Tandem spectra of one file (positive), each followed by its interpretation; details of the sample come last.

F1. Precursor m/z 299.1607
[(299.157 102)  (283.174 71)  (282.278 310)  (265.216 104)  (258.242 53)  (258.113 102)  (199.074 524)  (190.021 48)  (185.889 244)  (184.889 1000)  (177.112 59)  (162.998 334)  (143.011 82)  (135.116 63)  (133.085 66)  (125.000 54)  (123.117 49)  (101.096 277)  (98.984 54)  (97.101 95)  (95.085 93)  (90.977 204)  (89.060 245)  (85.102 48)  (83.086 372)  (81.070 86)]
Tentative composition C12H28O6P+. May be an in-source fragment. Some main peaks are unassigned, so the spectrum may be mixed. tR 625 s.

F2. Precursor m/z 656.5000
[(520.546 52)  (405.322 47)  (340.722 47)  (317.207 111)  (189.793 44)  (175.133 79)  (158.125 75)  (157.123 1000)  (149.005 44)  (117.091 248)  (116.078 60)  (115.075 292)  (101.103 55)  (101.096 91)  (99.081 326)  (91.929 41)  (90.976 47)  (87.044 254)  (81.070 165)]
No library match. Candidate ion formulas, none certain: C39H66N3O5+ (70% of fragment height). tR 626 s.

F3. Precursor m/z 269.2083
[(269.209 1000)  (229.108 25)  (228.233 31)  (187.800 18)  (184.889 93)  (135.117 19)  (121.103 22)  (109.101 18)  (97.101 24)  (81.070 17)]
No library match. No confident formula. tR 620 s.

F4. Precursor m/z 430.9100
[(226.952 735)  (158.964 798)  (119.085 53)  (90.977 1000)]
Likely inorganic or metal-containing ion. tR 623 s.

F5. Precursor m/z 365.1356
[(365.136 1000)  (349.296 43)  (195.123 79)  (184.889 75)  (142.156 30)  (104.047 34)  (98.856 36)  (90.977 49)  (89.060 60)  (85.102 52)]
Tentative composition C20H22NaO5+. This ion alone may not settle the call. tR 620 s.

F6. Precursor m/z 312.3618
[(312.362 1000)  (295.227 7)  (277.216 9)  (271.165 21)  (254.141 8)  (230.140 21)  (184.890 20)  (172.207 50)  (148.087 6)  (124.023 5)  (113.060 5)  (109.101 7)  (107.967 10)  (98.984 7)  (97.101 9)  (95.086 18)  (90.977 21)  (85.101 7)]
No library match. No confident formula. tR 620 s.

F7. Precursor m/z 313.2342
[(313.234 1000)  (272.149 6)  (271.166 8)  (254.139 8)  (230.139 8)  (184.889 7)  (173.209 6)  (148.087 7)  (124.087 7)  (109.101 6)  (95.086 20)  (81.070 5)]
Ion formula C16H34NaO4+; adduct and structure open. This ion alone may not settle the call. tR 621 s.

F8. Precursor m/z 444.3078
[(400.254 120)  (399.251 366)(C18H40O7P+ loss of C2H7N)  (300.165 135)  (299.161 725)(C12H28O6P+ loss of C8H19NO)  (200.076 79)  (199.073 1000)(C6H16O5P+)  (143.010 118)(C2H8O5P+)  (101.096 312)(C6H13O+)  (98.984 96)(H4O4P+)  (83.086 186)(C6H11+)]
Ion C20H47NO7P+, likely [M+NH4]+ of C20H43O7P; structure open. tR 625 s.
Chance of each structure for C20H43O7P [M+NH4]+: 10% CCCCCCOCCOP(=O)(OCCOCCCC)OCCOCCCC (in silico); 90% other

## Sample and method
Instrument: Q Exactive
Run type: blank
Method: positive mode
Title: Marine DOM Hawaii K-Bay Survey
Accession: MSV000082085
